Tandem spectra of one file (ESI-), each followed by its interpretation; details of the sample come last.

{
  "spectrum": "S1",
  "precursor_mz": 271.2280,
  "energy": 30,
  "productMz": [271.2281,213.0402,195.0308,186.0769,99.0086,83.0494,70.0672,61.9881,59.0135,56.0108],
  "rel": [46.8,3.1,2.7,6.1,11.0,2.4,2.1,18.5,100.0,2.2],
  "assignment": ["C16H31O3- precursor","","","","","","","","C2H3O2-",""]
}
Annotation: Best ion formula, uncertain: C16H31O3-. Likely class: Fatty Acyls. Estimated probability 0.72. Elutes at 7.1 min.

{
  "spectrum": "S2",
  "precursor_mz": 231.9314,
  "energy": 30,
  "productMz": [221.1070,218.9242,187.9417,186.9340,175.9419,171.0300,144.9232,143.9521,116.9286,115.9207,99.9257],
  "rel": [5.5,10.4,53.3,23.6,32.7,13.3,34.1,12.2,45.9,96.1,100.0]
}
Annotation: Likely inorganic or metal-containing ion. Estimated probability 0.80. Elutes at 7.4 min.

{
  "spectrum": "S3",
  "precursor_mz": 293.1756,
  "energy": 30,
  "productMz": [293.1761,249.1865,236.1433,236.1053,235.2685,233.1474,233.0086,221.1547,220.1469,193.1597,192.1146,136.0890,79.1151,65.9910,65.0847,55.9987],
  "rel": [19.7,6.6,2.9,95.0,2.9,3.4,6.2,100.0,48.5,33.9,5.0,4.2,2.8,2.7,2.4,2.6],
  "assignment": ["C17H25O4- precursor","C16H25O2- (loss of CO2)","","C13H16O4-•","","","","C14H21O2- (loss of C3H4O2)","C14H20O2-•","C13H21O-","","","","","",""]
}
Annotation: [M-H]- of C17H26O4; probably CC(C)(C)C1=CC(O)(CCC(=O)O)C=C(C(C)(C)C)C1=O or a near isomer. Estimated probability 0.81. Elutes at 7.5 min.
Ranked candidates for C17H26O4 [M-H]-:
  CC(C)(C)C1=CC(O)(CCC(=O)O)C=C(C(C)(C)C)C1=O, p=44%
  other, p=56%

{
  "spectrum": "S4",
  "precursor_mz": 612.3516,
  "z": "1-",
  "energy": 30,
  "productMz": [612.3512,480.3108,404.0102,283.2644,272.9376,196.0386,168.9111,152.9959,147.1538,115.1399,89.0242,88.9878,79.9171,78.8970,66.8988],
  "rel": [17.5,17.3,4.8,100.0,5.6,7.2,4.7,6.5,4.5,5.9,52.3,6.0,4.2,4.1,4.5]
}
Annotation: Candidate ion formulas, none certain: C28H55NO11P-, score 0.75. If C28H55NO11P-: main product ions: 480.3108 C23H47NO7P-, 283.2644 C18H35O2-, 196.0386 C5H11NO5P-, 152.9959 C3H6O5P-, 89.0242 C3H5O3-, 88.9878 C2HO4-. Elutes at 7.5 min.

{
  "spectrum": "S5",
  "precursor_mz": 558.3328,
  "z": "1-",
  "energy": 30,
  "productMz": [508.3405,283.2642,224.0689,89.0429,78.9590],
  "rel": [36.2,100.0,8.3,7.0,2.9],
  "assignment": ["","C18H35O2-","","",""]
}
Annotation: Probably LPC 18:0, C26H54NO7P, as [M+Cl]-. Estimated probability 0.86. Elutes at 7.6 min.

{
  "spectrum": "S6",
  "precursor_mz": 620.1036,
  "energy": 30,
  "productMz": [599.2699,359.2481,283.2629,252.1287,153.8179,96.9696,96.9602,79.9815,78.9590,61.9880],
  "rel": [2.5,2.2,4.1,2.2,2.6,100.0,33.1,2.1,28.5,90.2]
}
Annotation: Likely inorganic or metal-containing ion. Estimated probability 0.80. The spectrum may be mixed. Elutes at 7.6 min.

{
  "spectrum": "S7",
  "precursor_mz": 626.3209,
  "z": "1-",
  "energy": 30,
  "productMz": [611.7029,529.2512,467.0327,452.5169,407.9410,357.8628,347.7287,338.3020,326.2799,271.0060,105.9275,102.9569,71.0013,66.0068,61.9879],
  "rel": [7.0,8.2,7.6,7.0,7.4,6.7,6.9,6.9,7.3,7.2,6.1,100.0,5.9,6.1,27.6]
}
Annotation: Best ion formula, uncertain: C27H55ClNNaO9P-. Another ion of the same compound would help confirm this. Estimated probability 0.51. Elutes at 7.6 min.

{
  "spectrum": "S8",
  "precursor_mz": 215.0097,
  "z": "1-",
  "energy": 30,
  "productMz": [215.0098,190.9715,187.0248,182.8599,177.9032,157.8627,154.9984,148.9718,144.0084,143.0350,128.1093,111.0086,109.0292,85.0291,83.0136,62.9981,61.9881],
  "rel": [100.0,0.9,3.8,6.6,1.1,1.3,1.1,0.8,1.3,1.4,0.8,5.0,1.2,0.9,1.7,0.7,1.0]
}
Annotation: Best ion formula, uncertain: C10H3N2O4-. Elutes at 7.6 min.

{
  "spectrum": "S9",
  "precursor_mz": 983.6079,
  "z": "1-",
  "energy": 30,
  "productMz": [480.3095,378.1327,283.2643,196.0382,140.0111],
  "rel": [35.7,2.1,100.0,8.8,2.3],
  "assignment": ["","","C18H35O2-","",""]
}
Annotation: Best ion formula, uncertain: C46H94N2NaO14P2-. Another ion of the same compound would help confirm this. Estimated probability 0.89. Elutes at 7.7 min.

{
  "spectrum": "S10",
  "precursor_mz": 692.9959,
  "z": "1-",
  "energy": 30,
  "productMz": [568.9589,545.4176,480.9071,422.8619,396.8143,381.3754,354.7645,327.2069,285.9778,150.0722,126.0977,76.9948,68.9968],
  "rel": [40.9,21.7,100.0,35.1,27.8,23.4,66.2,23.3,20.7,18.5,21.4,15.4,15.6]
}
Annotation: Likely inorganic or metal-containing ion. Estimated probability 0.80. Elutes at 7.7 min.

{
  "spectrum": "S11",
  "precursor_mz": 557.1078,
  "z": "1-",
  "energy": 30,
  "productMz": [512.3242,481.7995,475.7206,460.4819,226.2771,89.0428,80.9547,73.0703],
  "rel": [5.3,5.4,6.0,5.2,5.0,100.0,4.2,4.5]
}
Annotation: Candidate ion formulas, none certain: C22H25N2O13S-, score 0.44. Elutes at 7.8 min.

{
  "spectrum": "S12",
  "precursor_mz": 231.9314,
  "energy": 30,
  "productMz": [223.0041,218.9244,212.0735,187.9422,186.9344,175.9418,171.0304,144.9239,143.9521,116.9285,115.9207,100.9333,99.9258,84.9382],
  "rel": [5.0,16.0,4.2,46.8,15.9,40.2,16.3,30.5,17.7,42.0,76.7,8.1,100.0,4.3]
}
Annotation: Likely inorganic or metal-containing ion. Estimated probability 0.80. Elutes at 7.8 min.

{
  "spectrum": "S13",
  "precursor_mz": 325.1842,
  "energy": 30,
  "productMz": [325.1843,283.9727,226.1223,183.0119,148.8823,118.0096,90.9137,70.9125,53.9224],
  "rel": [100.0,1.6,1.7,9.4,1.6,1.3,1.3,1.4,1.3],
  "assignment": ["C18H29O3S- precursor","","","C8H7O3S-","","","","",""]
}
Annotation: Best ion formula, uncertain: C18H29O3S-. Estimated probability 0.62. Elutes at 7.9 min.
Ranked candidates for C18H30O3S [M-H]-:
  2-dodecylbenzenesulfonic acid, CCCCCCCCCCCCc1ccccc1S(=O)(=O)O, p=30%
  Dodecylbenzenesulfonic acid, CCCCCCCCCCCCc1ccc(S(=O)(=O)O)cc1, p=5%
  4-dodecan-3-ylbenzenesulfonic acid, CCCCCCCCCC(CC)c1ccc(S(=O)(=O)O)cc1, p=5%
  other, p=60%

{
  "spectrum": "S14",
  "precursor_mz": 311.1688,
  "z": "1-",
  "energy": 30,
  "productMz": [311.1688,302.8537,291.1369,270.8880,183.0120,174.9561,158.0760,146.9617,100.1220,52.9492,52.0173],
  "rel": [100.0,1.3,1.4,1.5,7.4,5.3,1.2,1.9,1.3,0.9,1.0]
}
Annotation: Best ion formula, uncertain: C17H27O3S-. This scan alone may not settle the call. Elutes at 7.9 min.

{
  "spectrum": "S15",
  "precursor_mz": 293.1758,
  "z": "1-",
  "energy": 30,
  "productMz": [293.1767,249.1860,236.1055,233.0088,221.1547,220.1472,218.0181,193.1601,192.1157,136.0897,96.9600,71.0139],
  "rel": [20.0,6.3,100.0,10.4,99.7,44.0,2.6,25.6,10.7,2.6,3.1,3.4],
  "assignment": ["C17H25O4- precursor","C16H25O2- (loss of CO2)","C13H16O4-•","","C14H21O2- (loss of C3H4O2)","C14H20O2-•","","C13H21O-","C12H16O2-•","","",""]
}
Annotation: [M-H]- of C17H26O4; probably CC(C)(C)C1=CC(O)(CCC(=O)O)C=C(C(C)(C)C)C1=O or a near isomer. Likely class: Prenol lipids. Estimated probability 0.82. Elutes at 8.0 min.
Ranked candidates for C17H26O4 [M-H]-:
  CC(C)(C)C1=CC(O)(CCC(=O)O)C=C(C(C)(C)C)C1=O, p=44%
  other, p=56%

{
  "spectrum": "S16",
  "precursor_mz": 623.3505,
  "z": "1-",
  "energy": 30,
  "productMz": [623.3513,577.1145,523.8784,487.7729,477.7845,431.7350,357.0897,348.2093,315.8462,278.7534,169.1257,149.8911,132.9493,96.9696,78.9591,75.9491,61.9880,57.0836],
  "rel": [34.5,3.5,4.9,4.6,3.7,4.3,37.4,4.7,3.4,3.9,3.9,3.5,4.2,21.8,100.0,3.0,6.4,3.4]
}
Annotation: Candidate ion formulas, none certain: C37H52O6P-, score 0.68. Top candidate: [M-H]- of C37H53O6P. If C37H52O6P-: peaks explained: 357.0897 C19H18O5P-, 96.9696 H2O4P-, 78.9591 O3P-. Elutes at 8.0 min.

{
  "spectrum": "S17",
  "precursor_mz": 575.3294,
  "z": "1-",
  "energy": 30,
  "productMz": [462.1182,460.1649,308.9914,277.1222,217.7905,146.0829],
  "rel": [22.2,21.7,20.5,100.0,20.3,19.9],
  "assignment": ["","","","C11H21N2O4S-","","C6H12NO3-"]
}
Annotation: Ion C29H52ClN2O5S-, likely [M+Cl]- of C29H52N2O5S; structure open. This scan alone may not settle the call. Estimated probability 0.71. Elutes at 8.4 min.
Ranked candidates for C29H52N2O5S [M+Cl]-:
  CCCCCC=CCC=CCCCCCCCC(=O)SCCNC(=O)CCNC(=O)C(O)C(C)(C)CO (in silico), p=14%
  other, p=86%

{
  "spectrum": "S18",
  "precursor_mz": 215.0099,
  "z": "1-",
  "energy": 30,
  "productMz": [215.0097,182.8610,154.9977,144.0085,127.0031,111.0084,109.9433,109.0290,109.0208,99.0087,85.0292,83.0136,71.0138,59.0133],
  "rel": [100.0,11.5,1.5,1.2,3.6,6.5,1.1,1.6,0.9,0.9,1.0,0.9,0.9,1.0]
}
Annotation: Best ion formula, uncertain: C10H3N2O4-. Elutes at 8.4 min.

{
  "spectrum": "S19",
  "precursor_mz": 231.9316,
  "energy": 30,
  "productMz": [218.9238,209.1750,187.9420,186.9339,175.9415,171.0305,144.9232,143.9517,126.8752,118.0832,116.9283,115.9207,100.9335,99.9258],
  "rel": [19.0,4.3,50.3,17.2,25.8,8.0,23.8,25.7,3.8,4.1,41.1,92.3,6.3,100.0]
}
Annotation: Likely inorganic or metal-containing ion. Estimated probability 0.80. Elutes at 8.4 min.

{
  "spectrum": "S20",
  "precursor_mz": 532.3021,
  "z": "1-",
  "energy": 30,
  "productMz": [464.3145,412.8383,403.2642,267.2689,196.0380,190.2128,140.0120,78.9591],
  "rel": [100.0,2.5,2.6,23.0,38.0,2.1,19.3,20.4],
  "assignment": ["C23H47NO6P- (loss of CHNaO2)","","","C18H35O-","","","","O3P-"]
}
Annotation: A weak lead: LPE O-18:1, C23H48NO6P, [M-H+HCOONa]-. Another ion of the same compound would help confirm this. Estimated probability 0.57. Elutes at 8.4 min.

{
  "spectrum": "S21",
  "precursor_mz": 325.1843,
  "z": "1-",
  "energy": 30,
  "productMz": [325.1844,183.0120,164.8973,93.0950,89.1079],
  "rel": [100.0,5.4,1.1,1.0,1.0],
  "assignment": ["C18H29O3S- precursor","C8H7O3S-","","",""]
}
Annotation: Ion C18H29O3S-, likely [M-H]- of C18H30O3S; structure open. Likely class: Benzene and substituted derivatives. Estimated probability 0.79. Elutes at 8.4 min.
Ranked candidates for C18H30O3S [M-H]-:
  Dodecylbenzenesulfonic acid, CCCCCCCCCCCCc1ccc(S(=O)(=O)O)cc1, p=30%
  4-dodecan-3-ylbenzenesulfonic acid, CCCCCCCCCC(CC)c1ccc(S(=O)(=O)O)cc1, p=9%
  2-dodecylbenzenesulfonic acid, CCCCCCCCCCCCc1ccccc1S(=O)(=O)O, p=7%
  other, p=54%

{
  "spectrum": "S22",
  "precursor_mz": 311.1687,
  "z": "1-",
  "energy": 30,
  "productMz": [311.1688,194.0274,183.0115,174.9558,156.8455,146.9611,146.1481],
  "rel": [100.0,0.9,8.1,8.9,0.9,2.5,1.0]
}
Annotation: Best ion formula, uncertain: C17H27O3S-. This scan alone may not settle the call. Elutes at 8.5 min.

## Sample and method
MS platform: Thermo Q Exactive Orbitrap
Preparation in this study: Heart tissue (15 mg) extracted with 90% isopropanol, dried, reconstituted in acetonitrile/isopropanol/water with Splash Lipidomix standards. C18 reversed-phase UHPLC, Q Exactive Orbitrap, data-dependent MS/MS, positive and negative mode in separate runs.
Method: negative mode
Run type: pooled QC
Sample metadata: genotype: WT; treatment: Control Diet; chromatography: Reversed phase; Imtakt Cadenza CD-C18 (150 x 2.1mm, 3um)
Dataset: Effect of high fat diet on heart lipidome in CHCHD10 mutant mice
